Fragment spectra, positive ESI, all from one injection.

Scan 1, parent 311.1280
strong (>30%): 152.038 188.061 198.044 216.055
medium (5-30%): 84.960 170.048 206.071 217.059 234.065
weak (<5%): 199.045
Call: Probably not a sample metabolite as such: calcium adduct ion, CaC13H23N2O4+. Observed at 1.3 min.

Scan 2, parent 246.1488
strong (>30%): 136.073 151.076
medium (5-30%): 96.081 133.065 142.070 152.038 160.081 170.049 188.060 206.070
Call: Formula: undetermined. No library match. Observed at 1.3 min.

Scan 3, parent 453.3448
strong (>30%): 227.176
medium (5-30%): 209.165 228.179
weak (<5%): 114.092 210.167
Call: Tentative composition C24H45N4O4+. Observed at 1.4 min.
Peak assignments: 114.092 C6H12NO+ | 209.165 C12H21N2O+ | 227.176 C12H23N2O2+

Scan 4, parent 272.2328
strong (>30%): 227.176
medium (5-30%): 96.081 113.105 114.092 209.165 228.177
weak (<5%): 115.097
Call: Neutral losses: C2H7N to 227.176. Ranked ion formulas (unconfirmed): C14H30N3O2+ (score 0.50, explains 71%). Top candidate: [M+H]+ of C14H29N3O2. If C14H30N3O2+: fragments: 227.176 C12H23N2O2+, 209.165 C12H21N2O+, 114.092 C6H12NO+, 96.081 C6H10N+. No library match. Observed at 1.5 min.

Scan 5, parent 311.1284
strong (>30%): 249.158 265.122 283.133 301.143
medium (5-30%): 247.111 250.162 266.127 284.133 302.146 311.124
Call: Tentative composition C19H19O4+. Observed at 2.0 min.
Peak assignments: 265.122 C18H17O2+ (CH2O2 lost) | 283.133 C18H19O3+ (CO lost)

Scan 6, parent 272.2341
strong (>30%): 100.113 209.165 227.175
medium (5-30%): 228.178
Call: Neutral losses: C2H7N to 227.175. Formula: undetermined. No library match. Observed at 2.1 min.

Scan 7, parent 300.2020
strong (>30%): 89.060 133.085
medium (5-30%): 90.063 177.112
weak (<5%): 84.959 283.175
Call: [M+NH4]+ of C12H26O7; best candidate, uncertain: Hexaethylene glycol, OCCOCCOCCOCCOCCOCCO. This ion alone may not settle the call. Observed at 2.6 min.
Peak assignments: 89.060 C4H9O2+

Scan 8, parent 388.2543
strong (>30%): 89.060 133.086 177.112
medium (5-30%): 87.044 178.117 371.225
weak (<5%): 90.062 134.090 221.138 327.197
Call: [M+NH4]+ of C16H34O9, probably Octaethylene glycol, OCCOCCOCCOCCOCCOCCOCCOCCO. Observed at 3.0 min.
Peak assignments: 87.044 C4H7O2+ | 89.060 C4H9O2+ | 133.086 C6H13O3+ | 177.112 C8H17O4+
Possible structures for C16H34O9 [M+NH4]+ (probability): Octaethylene glycol, OCCOCCOCCOCCOCCOCCOCCOCCO: 89% | other: 11%

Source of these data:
Source given for the study: Marine Sediment
MS platform: impact
Sample: method: C18 RP-UHPLC, positive mode, Bruker maXis Impact; material: marine reef sediment; extract: 50% methanol
Study: SEED Sediment Samples Dec 2018
Tags: Marine Sediment, Reef, Soil
